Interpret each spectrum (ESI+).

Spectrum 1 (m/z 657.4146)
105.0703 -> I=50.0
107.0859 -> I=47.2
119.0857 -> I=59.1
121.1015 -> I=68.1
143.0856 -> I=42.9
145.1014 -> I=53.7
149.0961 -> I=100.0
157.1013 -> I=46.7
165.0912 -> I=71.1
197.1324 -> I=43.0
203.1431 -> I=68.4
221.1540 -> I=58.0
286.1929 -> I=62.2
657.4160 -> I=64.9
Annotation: C42H57O6+; most likely C42H56O6 as [M+H]+. No structure assigned. Likely class: Prenol lipids. Estimated probability 0.81. RT 9.5 min.
Peaks: 105.0703: C8H9+; 107.0859: C8H11+; 119.0857: C9H11+; 121.1015: C9H13+; 143.0856: C11H11+; 145.1014: C11H13+; 149.0961: C10H13O+; 157.1013: C12H13+; 165.0912: C10H13O2+; 197.1324: C15H17+; 203.1431: C14H19O+; 221.1540: C14H21O2+; 286.1929: C19H26O2+•; 657.4160: C42H57O6+ (precursor)

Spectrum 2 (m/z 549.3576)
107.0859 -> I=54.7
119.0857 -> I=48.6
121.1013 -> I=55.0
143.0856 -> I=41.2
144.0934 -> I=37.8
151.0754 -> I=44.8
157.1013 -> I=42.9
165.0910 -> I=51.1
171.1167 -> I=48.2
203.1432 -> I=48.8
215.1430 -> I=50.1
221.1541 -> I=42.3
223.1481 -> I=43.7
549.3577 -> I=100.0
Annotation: Ion formula probably C35H49O5+. Estimated probability 0.53. RT 9.5 min.
Peaks: 107.0859: C8H11+; 119.0857: C9H11+; 121.1013: C9H13+; 143.0856: C11H11+; 144.0934: C11H12+•; 151.0754: C9H11O2+; 157.1013: C12H13+; 165.0910: C10H13O2+; 171.1167: C13H15+; 203.1432: C14H19O+; 215.1430: C15H19O+; 221.1541: C14H21O2+; 223.1481: C17H19+; 549.3577: C35H49O5+ (precursor)

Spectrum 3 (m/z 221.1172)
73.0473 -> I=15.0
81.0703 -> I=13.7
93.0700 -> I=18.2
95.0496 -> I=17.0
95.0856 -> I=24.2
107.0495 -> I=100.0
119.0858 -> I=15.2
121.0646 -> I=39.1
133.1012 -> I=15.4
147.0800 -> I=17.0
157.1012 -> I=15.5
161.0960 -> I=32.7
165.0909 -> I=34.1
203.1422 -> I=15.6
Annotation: C13H17O3+; most likely C13H16O3 as [M+H]+. No structure assigned. Estimated probability 0.82. RT 9.6 min.
Peaks: 81.0703: C6H9+ loss of C7H8O3; 93.0700: C7H9+ loss of C6H8O3; 95.0496: C6H7O+ loss of C7H10O2; 95.0856: C7H11+ loss of C6H6O3; 107.0495: C7H7O+ loss of C6H10O2; 119.0858: C9H11+ loss of C4H6O3; 121.0646: C8H9O+ loss of C5H8O2; 133.1012: C10H13+ loss of C3H4O3; 147.0800: C10H11O+ loss of C3H6O2; 157.1012: C12H13+ loss of CH2O2 + H2O; 161.0960: C11H13O+ loss of C2H4O2; 165.0909: C10H13O2+ loss of C3H4O

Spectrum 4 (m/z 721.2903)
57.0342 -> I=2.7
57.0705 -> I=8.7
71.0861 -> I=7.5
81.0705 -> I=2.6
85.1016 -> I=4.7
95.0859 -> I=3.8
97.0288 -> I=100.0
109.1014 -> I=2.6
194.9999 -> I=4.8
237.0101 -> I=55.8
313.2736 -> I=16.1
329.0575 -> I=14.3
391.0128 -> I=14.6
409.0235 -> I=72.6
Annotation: Fragments with one fitting formula: 97.0288 C5H5O2+, 71.0861 C5H11+, 57.0705 C4H9+. No confident formula. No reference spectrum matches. RT 9.6 min.

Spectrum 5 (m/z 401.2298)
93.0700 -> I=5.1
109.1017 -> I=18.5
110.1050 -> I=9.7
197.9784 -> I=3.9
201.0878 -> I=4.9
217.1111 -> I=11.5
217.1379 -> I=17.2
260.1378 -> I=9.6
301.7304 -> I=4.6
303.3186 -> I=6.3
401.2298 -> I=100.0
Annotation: Ion formula probably C22H34NaO5+. RT 9.7 min.

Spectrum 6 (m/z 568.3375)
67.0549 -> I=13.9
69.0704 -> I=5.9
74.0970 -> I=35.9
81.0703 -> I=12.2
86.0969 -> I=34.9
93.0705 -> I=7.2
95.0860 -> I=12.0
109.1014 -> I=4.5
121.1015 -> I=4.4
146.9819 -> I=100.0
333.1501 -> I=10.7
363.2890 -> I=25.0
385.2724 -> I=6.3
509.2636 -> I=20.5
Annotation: Probably LPC 20:3, C28H52NO7P, as [M+Na]+. Estimated probability 0.85. RT 9.7 min.
Peaks: 67.0549: C5H7+; 69.0704: C5H9+; 74.0970: C4H12N+; 81.0703: C6H9+; 86.0969: C5H12N+; 93.0705: C7H9+; 95.0860: C7H11+; 109.1014: C8H13+; 121.1015: C9H13+; 146.9819: C2H5NaO4P+; 363.2890: C21H40NaO3+

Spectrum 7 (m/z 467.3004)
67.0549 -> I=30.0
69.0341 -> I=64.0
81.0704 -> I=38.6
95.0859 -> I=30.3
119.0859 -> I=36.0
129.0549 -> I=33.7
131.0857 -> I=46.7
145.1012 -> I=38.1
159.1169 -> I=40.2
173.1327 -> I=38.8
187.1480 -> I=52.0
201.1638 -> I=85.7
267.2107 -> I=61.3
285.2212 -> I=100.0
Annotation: Ion formula probably C26H43O7+. Estimated probability 0.77. RT 9.8 min.
Peaks: 67.0549: C5H7+; 69.0341: C4H5O+; 81.0704: C6H9+; 95.0859: C7H11+; 119.0859: C9H11+; 129.0549: C6H9O3+; 131.0857: C10H11+; 145.1012: C11H13+; 159.1169: C12H15+; 173.1327: C13H17+; 187.1480: C14H19+; 201.1638: C15H21+; 285.2212: C20H29O+ loss of C6H14O6

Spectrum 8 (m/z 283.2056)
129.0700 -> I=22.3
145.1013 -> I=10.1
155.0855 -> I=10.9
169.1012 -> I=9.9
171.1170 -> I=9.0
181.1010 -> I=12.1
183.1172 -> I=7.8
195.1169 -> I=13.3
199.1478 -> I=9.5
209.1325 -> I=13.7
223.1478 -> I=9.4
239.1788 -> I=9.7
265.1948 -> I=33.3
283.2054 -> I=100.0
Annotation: Ion formula C20H27O+; adduct and structure open. Estimated probability 0.98. RT 9.8 min.
Peaks: 129.0700: C10H9+ loss of C10H18O; 145.1013: C11H13+ loss of C9H14O; 155.0855: C12H11+ loss of C8H16O; 169.1012: C13H13+ loss of C7H14O; 171.1170: C13H15+ loss of C7H12O; 181.1010: C14H13+ loss of C6H14O; 183.1172: C14H15+ loss of C6H12O; 195.1169: C15H15+ loss of C5H12O; 199.1478: C15H19+ loss of C5H8O; 209.1325: C16H17+ loss of C4H10O; 283.2054: C20H27O+ (precursor)

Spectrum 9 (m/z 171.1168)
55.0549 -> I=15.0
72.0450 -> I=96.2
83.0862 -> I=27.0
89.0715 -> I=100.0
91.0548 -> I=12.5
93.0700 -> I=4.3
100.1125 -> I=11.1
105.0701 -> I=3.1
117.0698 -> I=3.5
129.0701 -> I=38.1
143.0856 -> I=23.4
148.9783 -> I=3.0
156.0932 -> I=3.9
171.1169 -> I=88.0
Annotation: Ion formula probably C13H15+. The call may need more than this one scan. RT 9.9 min.

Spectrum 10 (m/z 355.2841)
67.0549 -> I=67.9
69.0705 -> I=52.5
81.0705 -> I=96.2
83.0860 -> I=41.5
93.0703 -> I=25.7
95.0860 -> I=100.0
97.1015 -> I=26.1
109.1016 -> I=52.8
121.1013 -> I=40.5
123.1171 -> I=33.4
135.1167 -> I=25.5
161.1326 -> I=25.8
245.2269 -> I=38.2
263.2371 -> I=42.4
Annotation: C21H39O4+; most likely C21H38O4 as [M+H]+. No structure assigned. Estimated probability 0.97. RT 9.9 min.
Peaks: 67.0549: C5H7+; 69.0705: C5H9+; 81.0705: C6H9+; 83.0860: C6H11+; 93.0703: C7H9+; 95.0860: C7H11+; 97.1015: C7H13+; 109.1016: C8H13+; 121.1013: C9H13+; 123.1171: C9H15+; 135.1167: C10H15+; 161.1326: C12H17+ loss of C9H22O4; 245.2269: C18H29+ loss of C3H10O4; 263.2371: C18H31O+ loss of C3H8O3

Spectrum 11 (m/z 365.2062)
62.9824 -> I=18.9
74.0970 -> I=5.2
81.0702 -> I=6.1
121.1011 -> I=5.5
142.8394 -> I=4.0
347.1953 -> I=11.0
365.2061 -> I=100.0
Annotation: Fragments with one fitting formula: 121.1011 C9H13+, 81.0702 C6H9+, 74.0970 C4H12N+. No confident formula. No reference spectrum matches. RT 10.0 min.

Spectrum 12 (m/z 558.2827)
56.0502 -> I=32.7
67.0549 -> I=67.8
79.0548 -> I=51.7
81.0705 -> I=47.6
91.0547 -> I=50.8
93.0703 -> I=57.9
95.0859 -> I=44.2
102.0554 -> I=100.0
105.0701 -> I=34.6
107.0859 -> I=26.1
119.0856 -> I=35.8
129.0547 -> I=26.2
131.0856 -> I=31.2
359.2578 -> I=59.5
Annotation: Fragments with one fitting formula: 131.0856 C10H11+, 129.0547 C6H9O3+, 119.0856 C9H11+, 107.0859 C8H11+, 105.0701 C8H9+, 102.0554 C4H8NO2+, 95.0859 C7H11+, 93.0703 C7H9+, 91.0547 C7H7+, 81.0705 C6H9+, 79.0548 C6H7+, 67.0549 C5H7+, 56.0502 C3H6N+. Commonly read as 91.0547 (benzyl or tropylium), though other structures fit. No confident formula. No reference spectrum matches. RT 10.0 min.

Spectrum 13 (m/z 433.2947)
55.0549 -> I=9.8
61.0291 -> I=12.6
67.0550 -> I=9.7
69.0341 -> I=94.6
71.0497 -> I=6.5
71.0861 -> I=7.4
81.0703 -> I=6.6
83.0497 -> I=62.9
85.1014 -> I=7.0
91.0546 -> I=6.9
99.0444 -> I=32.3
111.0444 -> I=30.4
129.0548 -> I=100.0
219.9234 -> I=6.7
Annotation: Ion formula probably C26H41O5+. The call may need more than this one scan. Estimated probability 0.59. RT 10.1 min.
Peaks: 55.0549: C4H7+; 61.0291: C2H5O2+; 67.0550: C5H7+; 69.0341: C4H5O+; 71.0497: C4H7O+; 71.0861: C5H11+; 81.0703: C6H9+; 83.0497: C5H7O+; 85.1014: C6H13+; 91.0546: C7H7+; 99.0444: C5H7O2+; 111.0444: C6H7O2+; 129.0548: C6H9O3+

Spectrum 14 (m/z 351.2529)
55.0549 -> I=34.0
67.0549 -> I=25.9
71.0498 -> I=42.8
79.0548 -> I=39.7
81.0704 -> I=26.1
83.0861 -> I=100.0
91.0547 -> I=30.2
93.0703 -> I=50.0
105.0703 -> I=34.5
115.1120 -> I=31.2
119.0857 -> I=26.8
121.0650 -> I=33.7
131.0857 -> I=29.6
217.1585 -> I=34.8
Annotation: Tentatively the lipid FA 20:4;O2 methyl ester (C21H34O4, [M+H]+). Estimated probability 0.50. RT 10.1 min.
Peaks: 55.0549: C4H7+; 67.0549: C5H7+; 71.0498: C4H7O+; 79.0548: C6H7+; 81.0704: C6H9+; 83.0861: C6H11+; 91.0547: C7H7+; 93.0703: C7H9+; 105.0703: C8H9+; 115.1120: C7H15O+; 119.0857: C9H11+; 121.0650: C8H9O+; 131.0857: C10H11+; 217.1585: C15H21O+ loss of C6H14O3

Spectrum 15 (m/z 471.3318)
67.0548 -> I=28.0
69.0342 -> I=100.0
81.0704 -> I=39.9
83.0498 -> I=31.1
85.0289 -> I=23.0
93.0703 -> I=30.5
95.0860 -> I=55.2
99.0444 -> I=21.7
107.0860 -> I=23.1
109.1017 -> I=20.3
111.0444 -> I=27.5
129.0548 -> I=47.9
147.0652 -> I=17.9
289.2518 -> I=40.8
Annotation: Ion formula probably C26H47O7+. Estimated probability 0.54. RT 10.2 min.
Peaks: 67.0548: C5H7+; 69.0342: C4H5O+; 81.0704: C6H9+; 83.0498: C5H7O+; 85.0289: C4H5O2+; 93.0703: C7H9+; 95.0860: C7H11+; 99.0444: C5H7O2+; 107.0860: C8H11+; 109.1017: C8H13+; 111.0444: C6H7O2+; 129.0548: C6H9O3+; 147.0652: C6H11O4+

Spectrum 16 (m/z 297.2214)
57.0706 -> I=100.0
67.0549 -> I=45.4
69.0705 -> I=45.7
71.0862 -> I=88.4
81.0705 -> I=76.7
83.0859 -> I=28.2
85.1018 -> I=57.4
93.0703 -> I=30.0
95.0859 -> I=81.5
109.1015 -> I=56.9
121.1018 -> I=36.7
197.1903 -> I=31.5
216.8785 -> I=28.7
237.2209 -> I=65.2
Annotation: Ion formula probably C21H29O+. Estimated probability 0.84. RT 10.2 min.
Peaks: 57.0706: C4H9+; 67.0549: C5H7+; 69.0705: C5H9+; 71.0862: C5H11+; 81.0705: C6H9+; 83.0859: C6H11+; 85.1018: C6H13+; 93.0703: C7H9+; 95.0859: C7H11+; 109.1015: C8H13+ loss of C13H16O; 121.1018: C9H13+ loss of C12H16O; 197.1903: C13H25O+ loss of C8H4

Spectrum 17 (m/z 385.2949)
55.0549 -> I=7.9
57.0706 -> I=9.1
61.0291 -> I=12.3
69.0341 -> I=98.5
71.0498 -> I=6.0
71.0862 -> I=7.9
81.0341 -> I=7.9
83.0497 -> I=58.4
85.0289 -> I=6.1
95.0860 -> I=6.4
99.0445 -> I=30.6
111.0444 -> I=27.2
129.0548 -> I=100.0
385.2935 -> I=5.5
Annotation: [M+H-H2O]+ of C22H42O6; a weak lead is Span 40, CCCCCCCCCCCCCCCC(=O)OCC(O)C1OCC(O)C1O or something close to it. Estimated probability 0.64. RT 10.3 min.
Chance of each structure: 64% Span 40, CCCCCCCCCCCCCCCC(=O)OCC(O)C1OCC(O)C1O as [M+H-H2O]+; 18% CCCCCCCCCCCCCCCC(=O)OC1COC2C(O)COC12 as [M+H]+; 18% other
Peaks: 55.0549: C4H7+; 57.0706: C4H9+; 61.0291: C2H5O2+; 69.0341: C4H5O+; 71.0498: C4H7O+; 71.0862: C5H11+; 81.0341: C5H5O+; 83.0497: C5H7O+; 85.0289: C4H5O2+; 95.0860: C7H11+; 99.0445: C5H7O2+; 111.0444: C6H7O2+; 129.0548: C6H9O3+; 385.2935: C22H41O5+ (precursor)

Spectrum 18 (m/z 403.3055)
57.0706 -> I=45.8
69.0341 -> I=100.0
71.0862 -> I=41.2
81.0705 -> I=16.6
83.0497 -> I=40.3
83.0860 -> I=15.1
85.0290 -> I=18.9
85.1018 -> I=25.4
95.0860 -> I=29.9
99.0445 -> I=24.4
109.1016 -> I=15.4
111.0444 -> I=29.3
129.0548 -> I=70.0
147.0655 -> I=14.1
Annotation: [M+H]+ of C22H42O6; a weak lead is Span 40, CCCCCCCCCCCCCCCC(=O)OCC(O)C1OCC(O)C1O or something close to it. Likely class: Fatty Acyls. Estimated probability 0.66. RT 10.3 min.
Chance of each structure: 66% Span 40, CCCCCCCCCCCCCCCC(=O)OCC(O)C1OCC(O)C1O as [M+H]+; 7% CCCCCCCCCCCCCCCC(=O)OC(C(O)CO)C(O)C(O)CO as [M+H-H2O]+; 6% CCCCCCCCCCCCCCCC(=O)OC(CO)C(O)C(O)C(O)CO as [M+H-H2O]+; 5% 2,3,4,5,6-pentahydroxyhexyl hexadecanoate, CCCCCCCCCCCCCCCC(=O)OCC(O)C(O)C(O)C(O)CO as [M+H-H2O]+; 4% CCCCCCCCCCCCCCCC(=O)OC(CO)C1OCC(O)C1O as [M+H]+; 12% other
Peaks: 57.0706: C4H9+; 69.0341: C4H5O+; 71.0862: C5H11+; 81.0705: C6H9+; 83.0497: C5H7O+; 83.0860: C6H11+; 85.0290: C4H5O2+; 85.1018: C6H13+; 95.0860: C7H11+; 99.0445: C5H7O2+; 109.1016: C8H13+; 111.0444: C6H7O2+; 129.0548: C6H9O3+; 147.0655: C6H11O4+

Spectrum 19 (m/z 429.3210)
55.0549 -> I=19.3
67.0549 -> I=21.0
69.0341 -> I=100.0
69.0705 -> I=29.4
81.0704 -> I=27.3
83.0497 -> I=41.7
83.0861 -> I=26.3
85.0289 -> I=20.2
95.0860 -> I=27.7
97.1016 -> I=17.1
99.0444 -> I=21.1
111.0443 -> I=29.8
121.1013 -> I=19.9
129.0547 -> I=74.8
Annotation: [M+H]+ of C24H44O6; a weak lead is Sorbitan monooleate, CCCCCCCCC=CCCCCCCCC(=O)OCC(O)C1OCC(O)C1O or something close to it. Likely class: Fatty Acyls. Estimated probability 0.65. RT 10.4 min.
Chance of each structure for C24H44O6 [M+H]+: 65% Sorbitan monooleate, CCCCCCCCC=CCCCCCCCC(=O)OCC(O)C1OCC(O)C1O; 5% CCCCCCCCC=CCCCCCCCC(=O)OC(CO)C1OCC(O)C1O; 30% other
Peaks: 55.0549: C4H7+; 67.0549: C5H7+; 69.0341: C4H5O+; 69.0705: C5H9+; 81.0704: C6H9+; 83.0497: C5H7O+; 83.0861: C6H11+; 85.0289: C4H5O2+; 95.0860: C7H11+; 97.1016: C7H13+; 99.0444: C5H7O2+; 111.0443: C6H7O2+; 121.1013: C9H13+; 129.0547: C6H9O3+

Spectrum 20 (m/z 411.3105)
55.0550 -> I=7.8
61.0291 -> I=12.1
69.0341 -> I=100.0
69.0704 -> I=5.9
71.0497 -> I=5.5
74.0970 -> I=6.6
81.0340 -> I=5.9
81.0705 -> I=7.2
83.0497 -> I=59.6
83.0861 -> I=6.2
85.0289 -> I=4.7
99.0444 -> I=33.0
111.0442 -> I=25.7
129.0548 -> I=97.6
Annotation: [M+H-H2O]+ of C24H44O6; a weak lead is Sorbitan monooleate, CCCCCCCCC=CCCCCCCCC(=O)OCC(O)C1OCC(O)C1O or something close to it. Estimated probability 0.52. RT 10.4 min.
Chance of each structure: 42% Sorbitan monooleate, CCCCCCCCC=CCCCCCCCC(=O)OCC(O)C1OCC(O)C1O as [M+H-H2O]+; 22% CCCCCCCCC=CCCCCCCCC(=O)OC1COC2C(O)COC12 as [M+H]+; 5% CCCCCCCCC=CCCCCCCCC(=O)OC(CO)C1OCC(O)C1O as [M+H-H2O]+; 31% other
Peaks: 55.0550: C4H7+; 61.0291: C2H5O2+; 69.0341: C4H5O+; 69.0704: C5H9+; 71.0497: C4H7O+; 81.0340: C5H5O+; 81.0705: C6H9+; 83.0497: C5H7O+; 83.0861: C6H11+; 85.0289: C4H5O2+; 99.0444: C5H7O2+; 111.0442: C6H7O2+; 129.0548: C6H9O3+

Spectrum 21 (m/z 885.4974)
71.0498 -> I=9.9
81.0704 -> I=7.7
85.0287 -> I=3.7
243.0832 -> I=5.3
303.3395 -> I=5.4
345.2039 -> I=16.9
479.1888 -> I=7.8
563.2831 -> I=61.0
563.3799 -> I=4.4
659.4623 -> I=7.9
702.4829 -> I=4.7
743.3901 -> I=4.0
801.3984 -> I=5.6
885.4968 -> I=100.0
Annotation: Fragments with one fitting formula: 85.0287 C4H5O2+, 81.0704 C6H9+, 71.0498 C4H7O+. No confident formula. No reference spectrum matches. RT 10.4 min.

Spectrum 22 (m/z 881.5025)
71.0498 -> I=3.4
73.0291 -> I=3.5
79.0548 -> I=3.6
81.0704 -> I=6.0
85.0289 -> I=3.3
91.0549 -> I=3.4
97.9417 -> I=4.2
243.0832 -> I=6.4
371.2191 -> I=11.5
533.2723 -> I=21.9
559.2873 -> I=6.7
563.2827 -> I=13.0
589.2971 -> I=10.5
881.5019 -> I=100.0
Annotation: Fragments with one fitting formula: 91.0549 C7H7+, 85.0289 C4H5O2+, 81.0704 C6H9+, 79.0548 C6H7+, 73.0291 C3H5O2+, 71.0498 C4H7O+. Commonly read as 91.0549 (benzyl or tropylium), though other structures fit. No confident formula. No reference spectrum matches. RT 10.4 min.

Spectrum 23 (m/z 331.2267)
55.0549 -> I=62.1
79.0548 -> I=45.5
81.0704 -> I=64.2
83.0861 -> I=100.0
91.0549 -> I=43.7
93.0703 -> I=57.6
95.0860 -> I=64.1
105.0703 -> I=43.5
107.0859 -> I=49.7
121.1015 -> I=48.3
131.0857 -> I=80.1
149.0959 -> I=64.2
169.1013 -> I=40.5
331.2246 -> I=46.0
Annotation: C21H31O3+; most likely C21H30O3 as [M+H]+. No structure assigned. Estimated probability 0.74. RT 10.4 min.
Peaks: 55.0549: C4H7+; 79.0548: C6H7+; 81.0704: C6H9+; 83.0861: C6H11+; 91.0549: C7H7+; 93.0703: C7H9+; 95.0860: C7H11+; 105.0703: C8H9+; 107.0859: C8H11+; 121.1015: C9H13+; 131.0857: C10H11+; 149.0959: C10H13O+ loss of C11H18O2; 169.1013: C13H13+ loss of C8H18O3; 331.2246: C21H31O3+ (precursor)

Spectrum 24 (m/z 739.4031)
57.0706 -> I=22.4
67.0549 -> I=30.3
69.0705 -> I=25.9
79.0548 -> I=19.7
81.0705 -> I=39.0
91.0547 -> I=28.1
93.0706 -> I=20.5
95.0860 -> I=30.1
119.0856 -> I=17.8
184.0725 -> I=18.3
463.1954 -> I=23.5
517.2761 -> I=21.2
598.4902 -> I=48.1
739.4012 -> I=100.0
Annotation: Fragments with one fitting formula: 119.0856 C9H11+, 95.0860 C7H11+, 93.0706 C7H9+, 91.0547 C7H7+, 81.0705 C6H9+, 79.0548 C6H7+, 69.0705 C5H9+, 67.0549 C5H7+. Commonly read as 91.0547 (benzyl or tropylium), though other structures fit. No confident formula. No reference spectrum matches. RT 10.4 min.

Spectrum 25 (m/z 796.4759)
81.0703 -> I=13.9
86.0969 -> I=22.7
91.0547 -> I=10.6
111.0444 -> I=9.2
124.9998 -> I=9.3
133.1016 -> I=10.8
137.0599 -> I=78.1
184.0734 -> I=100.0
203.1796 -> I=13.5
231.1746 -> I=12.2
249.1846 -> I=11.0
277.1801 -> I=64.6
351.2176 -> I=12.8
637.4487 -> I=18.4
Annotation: Ion formula probably C42H71NO11P+. Likely class: Glycerophospholipids. Estimated probability 0.53. RT 10.4 min.
Peaks: 81.0703: C6H9+; 86.0969: C5H12N+; 91.0547: C7H7+; 111.0444: C6H7O2+; 124.9998: C2H6O4P+; 133.1016: C10H13+; 137.0599: C8H9O2+; 184.0734: C5H15NO4P+; 203.1796: C15H23+; 231.1746: C16H23O+; 277.1801: C17H25O3+; 351.2176: C20H31O5+; 637.4487: C40H61O6+ loss of C2H10NO5P

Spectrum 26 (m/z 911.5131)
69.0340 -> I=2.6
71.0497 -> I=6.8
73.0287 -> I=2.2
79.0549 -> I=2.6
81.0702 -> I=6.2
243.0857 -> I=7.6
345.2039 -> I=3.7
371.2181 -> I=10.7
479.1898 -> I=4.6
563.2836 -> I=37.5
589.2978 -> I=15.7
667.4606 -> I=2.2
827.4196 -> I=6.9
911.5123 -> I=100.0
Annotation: Fragments with one fitting formula: 81.0702 C6H9+, 79.0549 C6H7+, 73.0287 C3H5O2+, 71.0497 C4H7O+, 69.0340 C4H5O+. No confident formula. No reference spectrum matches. RT 10.5 min.

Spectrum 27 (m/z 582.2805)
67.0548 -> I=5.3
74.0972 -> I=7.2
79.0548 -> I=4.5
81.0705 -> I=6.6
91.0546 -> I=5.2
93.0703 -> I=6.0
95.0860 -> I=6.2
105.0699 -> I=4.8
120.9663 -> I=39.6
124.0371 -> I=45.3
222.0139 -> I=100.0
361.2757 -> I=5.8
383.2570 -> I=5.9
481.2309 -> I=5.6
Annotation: C27H46NNaO9P+; most likely C27H46NO9P as [M+Na]+. No structure assigned. Estimated probability 0.80. RT 10.6 min.
Chance of each structure for C27H46NO9P [M+Na]+: 4% CCCCCC=CCC=CCC=CCC=CCCCC(=O)OC(CO)COP(=O)(O)OCC(N)C(=O)OC (in silico); 3% CCCCCC=CCC=CCC=CCC=CCCCC(=O)OC(CO)COP(=O)(O)OCCNCC(=O)O (in silico); 3% CCCCCC=CCC=CCC=CCC=CCCCC(=O)OCC(O)COP(=O)(O)OCCNCC(=O)O (in silico); 90% other
Peaks: 67.0548: C5H7+; 74.0972: C4H12N+; 79.0548: C6H7+; 81.0705: C6H9+; 91.0546: C7H7+; 93.0703: C7H9+; 95.0860: C7H11+; 105.0699: C8H9+; 124.0371: C4H7NNaO2+; 222.0139: C4H10NNaO6P+; 361.2757: C23H37O3+

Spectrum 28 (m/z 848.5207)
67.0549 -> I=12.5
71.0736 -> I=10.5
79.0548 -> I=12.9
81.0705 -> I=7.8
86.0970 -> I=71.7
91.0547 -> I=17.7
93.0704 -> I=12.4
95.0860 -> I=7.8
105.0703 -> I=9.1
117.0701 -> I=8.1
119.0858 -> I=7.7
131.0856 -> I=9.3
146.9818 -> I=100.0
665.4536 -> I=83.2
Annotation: C48H76NNaO8P+; most likely C48H76NO8P as [M+Na]+. No structure assigned. Likely class: Glycerophospholipids. Estimated probability 0.96. RT 10.6 min.
Peaks: 67.0549: C5H7+; 79.0548: C6H7+; 81.0705: C6H9+; 86.0970: C5H12N+; 91.0547: C7H7+; 93.0704: C7H9+; 95.0860: C7H11+; 105.0703: C8H9+; 117.0701: C9H9+; 119.0858: C9H11+; 131.0856: C10H11+; 146.9818: C2H5NaO4P+; 665.4536: C36H67NaO7P+ loss of C12H9NO

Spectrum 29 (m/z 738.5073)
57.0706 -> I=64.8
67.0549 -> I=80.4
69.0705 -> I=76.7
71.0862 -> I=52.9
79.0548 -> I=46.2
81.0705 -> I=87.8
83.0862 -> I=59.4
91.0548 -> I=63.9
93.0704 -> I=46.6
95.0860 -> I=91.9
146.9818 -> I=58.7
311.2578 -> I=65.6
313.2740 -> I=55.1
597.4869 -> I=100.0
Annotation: Ion formula C41H73NO8P+; adduct and structure open. Estimated probability 1.00. RT 10.6 min.
Peaks: 57.0706: C4H9+; 67.0549: C5H7+; 69.0705: C5H9+; 71.0862: C5H11+; 79.0548: C6H7+; 81.0705: C6H9+; 83.0862: C6H11+; 91.0548: C7H7+; 93.0704: C7H9+; 95.0860: C7H11+; 313.2740: C19H37O3+

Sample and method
Sample origin: Saccharina latissima
Mass spectrometer: Q Exactive HF
Preparation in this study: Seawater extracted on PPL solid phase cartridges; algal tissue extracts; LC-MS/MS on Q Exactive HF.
Material: algal tissue extract
Setting: kelp forest site 1
Project: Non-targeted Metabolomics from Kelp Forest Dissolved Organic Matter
